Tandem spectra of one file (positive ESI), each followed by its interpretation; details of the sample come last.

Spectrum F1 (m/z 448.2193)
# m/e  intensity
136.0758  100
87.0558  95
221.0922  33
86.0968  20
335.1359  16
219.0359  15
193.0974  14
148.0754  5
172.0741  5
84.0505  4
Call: By mass alone: 136.0758 C8H10NO+, 87.0558 C3H7N2O+, 86.0968 C5H12N+. Often a marker: 136.0758 (tyrosine immonium), 86.0968 (leucine or isoleucine immonium); isomers are possible. Formula candidates: C21H30N5O6+, score 0.38. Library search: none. tR 313 s.

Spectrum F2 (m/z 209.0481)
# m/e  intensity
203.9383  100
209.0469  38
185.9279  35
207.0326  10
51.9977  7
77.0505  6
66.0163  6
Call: Reads as inorganic or metal-containing ion. Estimated probability 0.80. tR 314 s.

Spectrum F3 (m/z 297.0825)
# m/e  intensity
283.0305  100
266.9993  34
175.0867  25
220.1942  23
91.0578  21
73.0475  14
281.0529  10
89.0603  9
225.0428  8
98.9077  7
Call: Reads as iron adduct ion (FeC10H25O4S+). Estimated probability 0.68. tR 317 s.

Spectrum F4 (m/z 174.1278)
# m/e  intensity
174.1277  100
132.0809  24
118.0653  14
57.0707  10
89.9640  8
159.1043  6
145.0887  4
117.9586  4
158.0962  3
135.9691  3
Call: Tentatively 2,2,4-Trimethyl-1,2-dihydroquinoline, CC1=CC(C)(C)Nc2ccccc21 (C12H15N, [M+H]+). Estimated probability 0.64. tR 318 s.
Ranked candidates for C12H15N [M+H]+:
  2,2,4-Trimethyl-1,2-dihydroquinoline, CC1=CC(C)(C)Nc2ccccc21 (64%)
  3-tert-butyl-1H-indole, CC(C)(C)c1c[nH]c2ccccc12 (6%)
  2-tert-butyl-3H-indole, CC(C)(C)C1=Nc2ccccc2C1 (4%)
  none of these (26%)
Assigned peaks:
  m/z 57.0707 C4H9+ loss of C8H7N
  m/z 118.0653 C8H8N+ loss of C4H8
  m/z 132.0809 C9H10N+ loss of C3H6
  m/z 145.0887 C10H11N+•
  m/z 158.0962 C11H12N+ loss of CH4
  m/z 159.1043 C11H13N+•
  m/z 174.1277 C12H16N+ (precursor)

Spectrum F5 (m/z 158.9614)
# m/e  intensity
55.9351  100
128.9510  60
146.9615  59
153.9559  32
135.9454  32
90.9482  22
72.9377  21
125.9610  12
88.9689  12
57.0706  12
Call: Reads as inorganic or metal-containing ion. Estimated probability 0.80. tR 319 s.

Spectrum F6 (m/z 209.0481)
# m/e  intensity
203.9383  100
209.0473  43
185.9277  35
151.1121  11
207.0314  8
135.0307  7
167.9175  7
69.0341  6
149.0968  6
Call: Reads as inorganic or metal-containing ion. Estimated probability 0.80. tR 319 s.

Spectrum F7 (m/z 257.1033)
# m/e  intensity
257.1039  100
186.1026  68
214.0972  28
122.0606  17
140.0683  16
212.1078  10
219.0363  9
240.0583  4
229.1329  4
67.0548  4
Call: Tentatively Lumiflavin, Cc1cc2nc3c(O)nc(=O)nc-3n(C)c2cc1C (C13H12N4O2, [M+H]+). Estimated probability 0.69. tR 320 s.
Ranked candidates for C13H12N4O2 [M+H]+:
  Lumiflavin, Cc1cc2nc3c(O)nc(=O)nc-3n(C)c2cc1C (69%)
  none of these (31%)
Assigned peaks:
  m/z 67.0548 C5H7+ loss of C8H6N4O2
  m/z 122.0606 C7H8NO+ loss of C6H5N3O
  m/z 186.1026 C11H12N3+ loss of C2HNO2
  m/z 214.0972 C12H12N3O+ loss of HNCO
  m/z 257.1039 C13H13N4O2+ (precursor)

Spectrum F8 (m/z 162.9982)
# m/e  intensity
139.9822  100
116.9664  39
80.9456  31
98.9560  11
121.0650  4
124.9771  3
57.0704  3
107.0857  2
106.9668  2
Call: Reads as inorganic or metal-containing ion. Estimated probability 0.80. tR 321 s.

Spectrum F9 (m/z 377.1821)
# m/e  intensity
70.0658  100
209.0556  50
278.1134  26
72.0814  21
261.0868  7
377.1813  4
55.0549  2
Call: Formula candidates: C18H25N4O5+, score 0.67. If right, neutral C18H24N4O5, [M+H]+. Assuming C18H25N4O5+: fragment formulas: 278.1134 C13H16N3O4+, 261.0868 C13H13N2O4+, 209.0556 C9H9N2O4+, 72.0814 C4H10N+, 70.0658 C4H8N+. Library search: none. tR 322 s.

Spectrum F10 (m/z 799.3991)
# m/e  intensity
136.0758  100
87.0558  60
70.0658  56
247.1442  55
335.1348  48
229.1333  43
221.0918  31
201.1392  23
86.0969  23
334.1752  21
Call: By mass alone: 136.0758 C8H10NO+, 87.0558 C3H7N2O+, 86.0969 C5H12N+, 70.0658 C4H8N+. Often a marker: 136.0758 (tyrosine immonium), 86.0969 (leucine or isoleucine immonium), 70.0658 (proline immonium); isomers are possible. No formula scored well. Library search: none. tR 322 s.

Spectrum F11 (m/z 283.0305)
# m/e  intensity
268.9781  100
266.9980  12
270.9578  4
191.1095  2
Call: Reads as inorganic or metal-containing ion. Estimated probability 0.80. tR 322 s.

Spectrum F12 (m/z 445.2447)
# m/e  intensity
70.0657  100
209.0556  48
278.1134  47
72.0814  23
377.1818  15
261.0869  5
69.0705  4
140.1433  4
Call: [M+H]+ of C23H32N4O5; a weak lead is deprenylmuscoride A, C=CC(C)(C)NC(C(=O)N1CCCC1c1nc(-c2nc(C(=O)O)c(C)o2)c(C)o1)C(C)C or something close to it. Estimated probability 0.52. tR 323 s.
Ranked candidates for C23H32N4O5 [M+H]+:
  deprenylmuscoride A, C=CC(C)(C)NC(C(=O)N1CCCC1c1nc(-c2nc(C(=O)O)c(C)o2)c(C)o1)C(C)C (43%)
  CC(C)=CCNC(C(=O)N1CCCC1c1nc(-c2nc(C(=O)O)c(C)o2)c(C)o1)C(C)C (in silico) (4%)
  none of these (53%)
Assigned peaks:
  m/z 70.0657 C4H8N+
  m/z 72.0814 C4H10N+
  m/z 209.0556 C9H9N2O4+
  m/z 261.0869 C13H13N2O4+ loss of C10H20N2O
  m/z 278.1134 C13H16N3O4+ loss of C10H17NO
  m/z 377.1818 C18H25N4O5+ loss of C5H8

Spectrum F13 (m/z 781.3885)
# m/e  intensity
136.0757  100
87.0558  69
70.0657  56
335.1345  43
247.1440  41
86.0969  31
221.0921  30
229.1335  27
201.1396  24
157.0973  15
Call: Best ion formula, uncertain: C38H53N8O10+. Estimated probability 0.65. tR 324 s.
Assigned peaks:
  m/z 70.0657 C4H8N+
  m/z 86.0969 C5H12N+
  m/z 87.0558 C3H7N2O+
  m/z 136.0757 C8H10NO+
  m/z 157.0973 C7H13N2O2+
  m/z 201.1396 C13H17N2+
  m/z 221.0921 C11H13N2O3+
  m/z 229.1335 C14H17N2O+
  m/z 247.1440 C14H19N2O2+
  m/z 335.1345 C14H23O9+

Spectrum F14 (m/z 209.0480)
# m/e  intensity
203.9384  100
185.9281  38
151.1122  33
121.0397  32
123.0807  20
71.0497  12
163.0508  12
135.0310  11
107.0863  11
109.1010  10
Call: Reads as inorganic or metal-containing ion. This scan alone may not settle the call. Estimated probability 0.78. tR 324 s.

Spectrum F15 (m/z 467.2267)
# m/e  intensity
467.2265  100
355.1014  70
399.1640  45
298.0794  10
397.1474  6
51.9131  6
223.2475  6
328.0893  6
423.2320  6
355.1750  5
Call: Losses from the precursor: C5H8 to 399.1640. No formula scored well. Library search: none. tR 326 s.

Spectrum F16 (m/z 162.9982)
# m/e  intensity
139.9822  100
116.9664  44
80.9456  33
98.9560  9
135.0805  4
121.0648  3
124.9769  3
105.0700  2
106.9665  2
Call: Reads as inorganic or metal-containing ion. Estimated probability 0.80. tR 327 s.

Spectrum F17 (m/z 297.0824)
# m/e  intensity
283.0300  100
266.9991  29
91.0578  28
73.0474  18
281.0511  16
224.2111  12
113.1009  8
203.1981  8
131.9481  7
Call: Reads as iron adduct ion (FeC10H25O4S+). Estimated probability 0.68. tR 328 s.

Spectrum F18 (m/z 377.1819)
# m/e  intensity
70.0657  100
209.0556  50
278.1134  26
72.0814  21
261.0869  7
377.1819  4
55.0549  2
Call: Formula candidates: C18H25N4O5+, score 0.73. If right, neutral C18H24N4O5, [M+H]+. Assuming C18H25N4O5+: fragments: 278.1134 C13H16N3O4+, 261.0869 C13H13N2O4+, 209.0556 C9H9N2O4+, 72.0814 C4H10N+, 70.0657 C4H8N+. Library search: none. tR 328 s.

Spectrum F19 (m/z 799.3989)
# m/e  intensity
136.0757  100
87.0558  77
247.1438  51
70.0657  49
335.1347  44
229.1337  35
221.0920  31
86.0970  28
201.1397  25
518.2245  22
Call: By mass alone: 136.0757 C8H10NO+, 87.0558 C3H7N2O+, 86.0970 C5H12N+, 70.0657 C4H8N+. Often a marker: 136.0757 (tyrosine immonium), 86.0970 (leucine or isoleucine immonium), 70.0657 (proline immonium); isomers are possible. No formula scored well. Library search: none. tR 328 s.

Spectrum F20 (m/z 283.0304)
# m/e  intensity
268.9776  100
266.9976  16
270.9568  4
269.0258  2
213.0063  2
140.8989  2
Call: Reads as inorganic or metal-containing ion. Estimated probability 0.80. tR 328 s.

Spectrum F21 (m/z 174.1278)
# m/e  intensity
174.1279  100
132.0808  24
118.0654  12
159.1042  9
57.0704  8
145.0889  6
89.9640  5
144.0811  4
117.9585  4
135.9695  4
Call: Tentatively 2,2,4-Trimethyl-1,2-dihydroquinoline, CC1=CC(C)(C)Nc2ccccc21 (C12H15N, [M+H]+). Estimated probability 0.64. tR 329 s.
Ranked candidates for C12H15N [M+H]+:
  2,2,4-Trimethyl-1,2-dihydroquinoline, CC1=CC(C)(C)Nc2ccccc21 (64%)
  3-tert-butyl-1H-indole, CC(C)(C)c1c[nH]c2ccccc12 (6%)
  2-tert-butyl-3H-indole, CC(C)(C)C1=Nc2ccccc2C1 (4%)
  none of these (26%)
Assigned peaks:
  m/z 57.0704 C4H9+ loss of C8H7N
  m/z 118.0654 C8H8N+ loss of C4H8
  m/z 132.0808 C9H10N+ loss of C3H6
  m/z 144.0811 C10H10N+ loss of C2H6
  m/z 145.0889 C10H11N+•
  m/z 159.1042 C11H13N+•
  m/z 174.1279 C12H16N+ (precursor)

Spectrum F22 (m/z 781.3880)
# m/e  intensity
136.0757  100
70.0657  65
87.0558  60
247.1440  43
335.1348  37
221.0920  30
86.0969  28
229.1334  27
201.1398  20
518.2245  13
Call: Best ion formula, uncertain: C38H53N8O10+. Estimated probability 0.65. tR 329 s.
Assigned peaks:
  m/z 70.0657 C4H8N+
  m/z 86.0969 C5H12N+
  m/z 87.0558 C3H7N2O+
  m/z 136.0757 C8H10NO+
  m/z 201.1398 C13H17N2+
  m/z 221.0920 C11H13N2O3+
  m/z 229.1334 C14H17N2O+
  m/z 247.1440 C14H19N2O2+

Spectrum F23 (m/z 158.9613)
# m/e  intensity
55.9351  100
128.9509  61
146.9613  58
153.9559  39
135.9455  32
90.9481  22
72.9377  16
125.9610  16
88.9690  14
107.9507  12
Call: Reads as inorganic or metal-containing ion. Estimated probability 0.80. tR 330 s.

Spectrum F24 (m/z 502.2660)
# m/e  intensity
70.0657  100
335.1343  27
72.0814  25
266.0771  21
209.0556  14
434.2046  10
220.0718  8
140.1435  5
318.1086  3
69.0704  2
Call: C25H36N5O6+; most likely C25H35N5O6 as [M+H]+. No structure assigned. Estimated probability 0.80. tR 330 s.
Ranked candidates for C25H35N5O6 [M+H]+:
  C=CC(C)(C)NC(C(=O)N1CCCC1c1nc(-c2nc(C(=O)NCC(=O)O)c(C)o2)c(C)o1)C(C)C (in silico) (15%)
  none of these (85%)
Assigned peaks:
  m/z 70.0657 C4H8N+
  m/z 72.0814 C4H10N+
  m/z 140.1435 C9H18N+
  m/z 209.0556 C9H9N2O4+
  m/z 220.0718 C10H10N3O3+
  m/z 266.0771 C11H12N3O5+
  m/z 434.2046 C20H28N5O6+ loss of C5H8

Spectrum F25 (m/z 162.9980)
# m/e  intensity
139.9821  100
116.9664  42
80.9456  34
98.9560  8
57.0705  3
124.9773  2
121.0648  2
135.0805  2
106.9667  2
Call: Reads as inorganic or metal-containing ion. Estimated probability 0.80. tR 334 s.

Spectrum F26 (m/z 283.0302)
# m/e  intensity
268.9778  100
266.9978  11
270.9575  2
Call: Reads as inorganic or metal-containing ion. Estimated probability 0.80. tR 334 s.

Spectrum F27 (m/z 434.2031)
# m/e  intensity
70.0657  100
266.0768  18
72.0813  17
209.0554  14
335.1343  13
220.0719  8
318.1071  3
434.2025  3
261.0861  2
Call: By mass alone: 72.0813 C4H10N+, 70.0657 C4H8N+. Often a marker: 70.0657 (proline immonium); isomers are possible. No formula scored well. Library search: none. tR 335 s.

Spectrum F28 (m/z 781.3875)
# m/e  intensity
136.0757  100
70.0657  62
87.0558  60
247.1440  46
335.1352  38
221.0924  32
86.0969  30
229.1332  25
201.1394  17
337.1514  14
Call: Best ion formula, uncertain: C38H53N8O10+. Estimated probability 0.65. tR 335 s.
Assigned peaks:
  m/z 70.0657 C4H8N+
  m/z 86.0969 C5H12N+
  m/z 87.0558 C3H7N2O+
  m/z 136.0757 C8H10NO+
  m/z 201.1394 C13H17N2+
  m/z 221.0924 C11H13N2O3+
  m/z 247.1440 C14H19N2O2+
  m/z 337.1514 C15H21N4O5+

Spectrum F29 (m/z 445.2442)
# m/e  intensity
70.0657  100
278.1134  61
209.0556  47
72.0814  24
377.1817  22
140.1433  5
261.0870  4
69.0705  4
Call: [M+H]+ of C23H32N4O5; a weak lead is deprenylmuscoride A, C=CC(C)(C)NC(C(=O)N1CCCC1c1nc(-c2nc(C(=O)O)c(C)o2)c(C)o1)C(C)C or something close to it. Likely class: Carboxylic acids and derivatives. Estimated probability 0.52. tR 336 s.
Ranked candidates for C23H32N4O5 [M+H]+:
  deprenylmuscoride A, C=CC(C)(C)NC(C(=O)N1CCCC1c1nc(-c2nc(C(=O)O)c(C)o2)c(C)o1)C(C)C (43%)
  CC(C)=CCNC(C(=O)N1CCCC1c1nc(-c2nc(C(=O)O)c(C)o2)c(C)o1)C(C)C (in silico) (4%)
  none of these (53%)
Assigned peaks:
  m/z 69.0705 C5H9+
  m/z 70.0657 C4H8N+
  m/z 72.0814 C4H10N+
  m/z 140.1433 C9H18N+
  m/z 209.0556 C9H9N2O4+
  m/z 261.0870 C13H13N2O4+ loss of C10H20N2O
  m/z 278.1134 C13H16N3O4+ loss of C10H17NO
  m/z 377.1817 C18H25N4O5+ loss of C5H8

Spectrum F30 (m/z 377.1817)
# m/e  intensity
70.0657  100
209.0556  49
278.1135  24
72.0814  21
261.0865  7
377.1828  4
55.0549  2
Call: By mass alone: 72.0814 C4H10N+, 70.0657 C4H8N+. Often a marker: 70.0657 (proline immonium); isomers are possible. Formula candidates: C18H25N4O5+, score 0.43. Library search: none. tR 339 s.

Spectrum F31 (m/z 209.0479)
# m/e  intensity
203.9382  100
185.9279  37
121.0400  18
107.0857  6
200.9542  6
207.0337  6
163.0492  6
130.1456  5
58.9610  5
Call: Reads as inorganic or metal-containing ion. Estimated probability 0.80. tR 339 s.

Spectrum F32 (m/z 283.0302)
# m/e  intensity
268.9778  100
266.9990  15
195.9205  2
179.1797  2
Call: Reads as inorganic or metal-containing ion. Estimated probability 0.65. tR 340 s.

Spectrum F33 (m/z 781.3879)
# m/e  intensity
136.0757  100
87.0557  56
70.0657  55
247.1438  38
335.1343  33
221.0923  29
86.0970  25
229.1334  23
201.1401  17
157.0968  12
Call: Best ion formula, uncertain: C38H53N8O10+. Estimated probability 0.65. tR 340 s.
Assigned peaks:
  m/z 70.0657 C4H8N+
  m/z 86.0970 C5H12N+
  m/z 87.0557 C3H7N2O+
  m/z 136.0757 C8H10NO+
  m/z 157.0968 C7H13N2O2+
  m/z 201.1401 C13H17N2+
  m/z 221.0923 C11H13N2O3+
  m/z 229.1334 C14H17N2O+
  m/z 335.1343 C14H23O9+

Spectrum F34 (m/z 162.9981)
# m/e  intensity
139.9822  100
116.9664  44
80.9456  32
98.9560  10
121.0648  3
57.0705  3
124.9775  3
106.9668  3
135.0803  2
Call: Reads as inorganic or metal-containing ion. Estimated probability 0.80. tR 340 s.

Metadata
Organism or sample type: Desmonostoc sp. PCC 7906
Mass spectrometer: Q Exactive HF
Study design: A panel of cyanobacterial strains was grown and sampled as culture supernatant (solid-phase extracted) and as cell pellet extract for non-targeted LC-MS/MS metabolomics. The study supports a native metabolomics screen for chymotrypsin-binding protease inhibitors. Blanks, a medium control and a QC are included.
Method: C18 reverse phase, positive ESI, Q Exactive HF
Extract: solid-phase extraction of supernatant
Material: culture supernatant (SPE)
Project: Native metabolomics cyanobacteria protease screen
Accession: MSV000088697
